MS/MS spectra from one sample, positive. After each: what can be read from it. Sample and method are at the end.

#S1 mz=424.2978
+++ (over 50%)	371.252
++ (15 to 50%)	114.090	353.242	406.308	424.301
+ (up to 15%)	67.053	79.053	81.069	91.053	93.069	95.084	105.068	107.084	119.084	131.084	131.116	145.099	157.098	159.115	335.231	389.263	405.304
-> Low-mass fragments fit 157.098 C7H13N2O2+. Formula: undetermined. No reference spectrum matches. Eluted at 6.0 min.

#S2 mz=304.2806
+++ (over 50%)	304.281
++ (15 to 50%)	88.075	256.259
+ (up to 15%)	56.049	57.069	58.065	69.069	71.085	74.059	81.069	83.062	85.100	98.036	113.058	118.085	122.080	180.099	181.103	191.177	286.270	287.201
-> Low-mass fragments fit 58.065 C3H8N+, 57.069 C4H9+, 56.049 C3H6N+. Formula: undetermined. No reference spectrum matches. Eluted at 6.1 min.

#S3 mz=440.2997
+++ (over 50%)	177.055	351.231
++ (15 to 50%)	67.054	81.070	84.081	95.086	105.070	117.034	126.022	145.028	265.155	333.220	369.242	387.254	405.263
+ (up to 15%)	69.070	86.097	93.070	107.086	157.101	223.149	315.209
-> Neutral losses: H2O + NH3 to 405.263. Likely formula C24H38O6 ([M+NH4]+, ion C24H42NO6+). Class: Steroids and steroid derivatives. This scan alone may not settle the call. Estimated probability 0.87. Eluted at 4.9 min.
Structure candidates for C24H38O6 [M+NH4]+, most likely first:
CC(CCC(=O)O)C1CCC2C3C(O)CC4CC(O)CCC4(C)C3C(=O)C(O)C12C 8%
CC(CCC(=O)O)C1CCC2C3C(O)CC4CC(O)CCC4(C)C3CC(=O)OC12C 3%
CC(CCC(=O)O)C1CCC2C3C(=O)C(O)C4CC(O)CCC4(C)C3CC(O)C12C 3%
something else 86%

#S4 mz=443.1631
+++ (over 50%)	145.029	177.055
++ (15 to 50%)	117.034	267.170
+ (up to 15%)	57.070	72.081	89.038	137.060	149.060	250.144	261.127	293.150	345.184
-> Neutral losses: H3PO4 to 345.184. Likely formula C16H31N2O8PS ([M+H]+, ion C16H32N2O8PS+). Class: Carboxylic acids and derivatives. This scan alone may not settle the call. Estimated probability 0.85. Eluted at 4.6 min.

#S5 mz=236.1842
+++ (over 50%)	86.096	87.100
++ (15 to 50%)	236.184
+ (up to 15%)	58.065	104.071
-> Low-mass fragments fit 104.071 C4H10NO2+, 86.096 C5H12N+. Formula: undetermined. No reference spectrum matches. Eluted at 5.0 min.

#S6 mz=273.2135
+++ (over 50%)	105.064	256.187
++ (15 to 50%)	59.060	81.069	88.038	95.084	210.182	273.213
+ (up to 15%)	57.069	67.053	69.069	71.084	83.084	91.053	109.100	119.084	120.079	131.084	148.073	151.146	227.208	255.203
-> Neutral losses: NH3 to 256.187, CH2O2 to 227.208. Low-mass fragments fit 59.060 C2H7N2+, 57.069 C4H9+. Formula: undetermined. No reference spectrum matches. Eluted at 5.5 min.

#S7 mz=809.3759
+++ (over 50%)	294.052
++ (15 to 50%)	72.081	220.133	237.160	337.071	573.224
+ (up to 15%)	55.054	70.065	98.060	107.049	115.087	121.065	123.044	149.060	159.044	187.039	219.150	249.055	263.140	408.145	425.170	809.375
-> Low-mass fragments fit 123.044 C7H7O2+, 121.065 C8H9O+, 115.087 C5H11N2O+, 98.060 C5H8NO+, 72.081 C4H10N+, 70.065 C4H8N+. Formula: undetermined. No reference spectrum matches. Eluted at 5.1 min.

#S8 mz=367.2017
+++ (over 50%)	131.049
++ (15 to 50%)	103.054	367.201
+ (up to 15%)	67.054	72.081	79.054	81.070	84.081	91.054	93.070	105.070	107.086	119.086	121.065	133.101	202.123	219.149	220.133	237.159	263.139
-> Likely formula C22H26N2O3 ([M+H]+, ion C22H27N2O3+). Estimated probability 0.86. Eluted at 5.2 min.
Structure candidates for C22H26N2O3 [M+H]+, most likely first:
O=C(C=Cc1ccccc1)NCCCCNC(=O)CCc1ccc(O)cc1 (in silico) 13%
O=C(C=Cc1ccccc1)NCCCCNC(=O)C(O)Cc1ccccc1 (in silico) 5%
something else 82%

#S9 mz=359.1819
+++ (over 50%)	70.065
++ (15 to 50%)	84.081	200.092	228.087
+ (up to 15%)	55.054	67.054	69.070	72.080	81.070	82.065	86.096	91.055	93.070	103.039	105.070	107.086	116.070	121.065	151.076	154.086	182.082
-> Low-mass fragments fit 154.086 C8H12NO2+, 86.096 C5H12N+, 84.081 C5H10N+, 81.070 C6H9+, 70.065 C4H8N+. Tentative formulas, best first: C16H27N2O7+ (100% of fragment height). If right, neutral C16H26N2O7, [M+H]+. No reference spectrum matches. Eluted at 4.2 min.

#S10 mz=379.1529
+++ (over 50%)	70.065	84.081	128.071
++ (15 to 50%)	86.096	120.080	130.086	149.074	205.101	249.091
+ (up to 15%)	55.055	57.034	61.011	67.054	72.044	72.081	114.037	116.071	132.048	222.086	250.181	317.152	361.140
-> Ion formula probably C15H27N2O7S+. Estimated probability 0.53. Eluted at 3.8 min.

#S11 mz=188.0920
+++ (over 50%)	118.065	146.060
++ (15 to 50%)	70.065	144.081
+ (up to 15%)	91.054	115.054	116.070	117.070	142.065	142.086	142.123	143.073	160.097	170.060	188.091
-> Neutral losses: CH2O2 to 142.086. Ion formula probably C8H14NO4+. Some main peaks are unassigned, so the spectrum may be mixed. Eluted at 2.4 min.

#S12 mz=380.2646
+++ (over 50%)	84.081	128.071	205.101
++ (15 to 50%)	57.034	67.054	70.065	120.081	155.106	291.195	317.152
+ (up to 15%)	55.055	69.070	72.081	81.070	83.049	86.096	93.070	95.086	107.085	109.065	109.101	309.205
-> Ion formula probably C18H38NO7+. This scan alone may not settle the call. Estimated probability 0.89. Eluted at 4.2 min.

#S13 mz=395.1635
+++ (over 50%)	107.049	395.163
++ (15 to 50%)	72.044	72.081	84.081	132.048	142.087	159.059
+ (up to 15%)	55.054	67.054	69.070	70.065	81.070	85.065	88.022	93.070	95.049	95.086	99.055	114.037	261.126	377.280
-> Ion formula probably C19H27N2O5S+. Estimated probability 0.88. Eluted at 4.4 min.
Structure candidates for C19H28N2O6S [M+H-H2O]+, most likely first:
CC(C)(CO)C(O)C(=O)NCCC(=O)NCCSC(=O)Cc1ccc(O)cc1 (in silico) 18%
something else 82%

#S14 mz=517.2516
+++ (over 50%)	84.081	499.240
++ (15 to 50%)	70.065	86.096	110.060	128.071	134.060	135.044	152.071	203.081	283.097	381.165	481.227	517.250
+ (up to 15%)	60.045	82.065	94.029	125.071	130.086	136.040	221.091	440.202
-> Neutral losses: H2O to 499.240. Low-mass fragments fit 152.071 C8H10NO2+, 130.086 C6H12NO2+, 128.071 C6H10NO2+, 110.060 C6H8NO+, 94.029 C5H4NO+, 86.096 C5H12N+, 84.081 C5H10N+, 70.065 C4H8N+. Tentative formulas, best first: C22H37N4O10+ (100% of fragment height). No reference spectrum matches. Eluted at 3.9 min.

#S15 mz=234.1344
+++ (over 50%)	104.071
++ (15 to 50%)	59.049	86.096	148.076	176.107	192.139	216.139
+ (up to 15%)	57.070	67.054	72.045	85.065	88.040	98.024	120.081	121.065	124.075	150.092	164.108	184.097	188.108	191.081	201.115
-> Tentatively Methyl pantothenate, COC(=O)CCNC(=O)C(O)C(C)(C)CO (C10H19NO5, [M+H]+). Class: Carboxylic acids and derivatives. This scan alone may not settle the call. Estimated probability 0.55. Eluted at 4.2 min.
Structure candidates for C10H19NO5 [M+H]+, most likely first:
Methyl pantothenate, COC(=O)CCNC(=O)C(O)C(C)(C)CO 55%
something else 45%

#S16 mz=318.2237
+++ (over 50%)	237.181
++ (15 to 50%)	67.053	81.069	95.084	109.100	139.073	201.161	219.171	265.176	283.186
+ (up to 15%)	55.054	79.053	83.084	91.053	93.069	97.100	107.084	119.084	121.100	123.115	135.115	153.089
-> Neutral losses: H2O + NH3 to 283.186. Low-mass fragments fit 55.054 C4H7+. Formula: undetermined. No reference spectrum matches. Eluted at 5.6 min.

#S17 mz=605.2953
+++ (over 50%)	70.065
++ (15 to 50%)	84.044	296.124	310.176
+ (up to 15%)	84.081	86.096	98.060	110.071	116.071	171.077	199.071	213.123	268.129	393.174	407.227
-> Low-mass fragments fit 171.077 C7H11N2O3+, 116.071 C5H10NO2+, 86.096 C5H12N+, 84.081 C5H10N+, 84.044 C4H6NO+, 70.065 C4H8N+. Formula: undetermined. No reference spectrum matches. Eluted at 3.7 min.

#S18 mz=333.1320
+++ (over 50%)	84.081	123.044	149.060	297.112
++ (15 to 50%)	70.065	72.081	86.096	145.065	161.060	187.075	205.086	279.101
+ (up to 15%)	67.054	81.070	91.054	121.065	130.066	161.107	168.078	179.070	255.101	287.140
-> Neutral losses: 3 H2O to 279.101. Low-mass fragments fit 130.066 C9H8N+, 123.044 C7H7O2+, 121.065 C8H9O+, 86.096 C5H12N+, 84.081 C5H10N+, 72.081 C4H10N+, 70.065 C4H8N+, 67.054 C5H7+. Formula: undetermined. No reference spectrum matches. Eluted at 3.7 min.

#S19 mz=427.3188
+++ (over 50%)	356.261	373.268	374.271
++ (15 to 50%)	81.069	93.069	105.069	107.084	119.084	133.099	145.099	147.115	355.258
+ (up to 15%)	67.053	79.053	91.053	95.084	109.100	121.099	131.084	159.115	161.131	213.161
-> Low-mass fragments fit 67.053 C5H7+. Formula: undetermined. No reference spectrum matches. Eluted at 6.0 min.

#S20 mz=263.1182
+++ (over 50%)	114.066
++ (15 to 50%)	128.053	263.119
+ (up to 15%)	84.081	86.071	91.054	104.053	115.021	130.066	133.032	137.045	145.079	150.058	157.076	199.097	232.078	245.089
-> Low-mass fragments fit 114.066 C4H8N3O+, 91.054 C7H7+, 84.081 C5H10N+. Formula: undetermined. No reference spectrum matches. Eluted at 1.4 min.

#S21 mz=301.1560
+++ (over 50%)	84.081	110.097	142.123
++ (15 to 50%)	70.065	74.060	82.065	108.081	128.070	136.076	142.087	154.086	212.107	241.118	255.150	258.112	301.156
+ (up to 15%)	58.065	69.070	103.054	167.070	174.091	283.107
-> Neutral losses: CH2O2 to 255.150. Tentative formulas, best first: C17H21N2O3+ (91% of fragment height). If right, neutral C17H20N2O3, [M+H]+. Under C17H21N2O3+: peaks explained: 142.123 C8H16NO+, 110.097 C7H12N+, 84.081 C5H10N+. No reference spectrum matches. Eluted at 4.0 min.

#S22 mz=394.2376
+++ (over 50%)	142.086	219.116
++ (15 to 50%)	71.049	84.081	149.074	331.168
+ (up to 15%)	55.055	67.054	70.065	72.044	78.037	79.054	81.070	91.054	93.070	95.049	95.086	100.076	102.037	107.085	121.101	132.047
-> Low-mass fragments fit 142.086 C7H12NO2+, 100.076 C5H10NO+, 93.070 C7H9+, 84.081 C5H10N+, 81.070 C6H9+, 72.044 C3H6NO+, 71.049 C4H7O+, 67.054 C5H7+. Tentative formulas, best first: C25H32NO3+ (81% of fragment height); C17H36N3O5S+ (100% of fragment height). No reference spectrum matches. Eluted at 4.7 min.

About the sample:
Organism or sample type: Mus musculus
Acquired on: Q Exactive
Strain: C57BL/6J
Method: Q Exactive
Material: feces
Project: Hyperglycemic Gut Antibiotic Resilience
Accession: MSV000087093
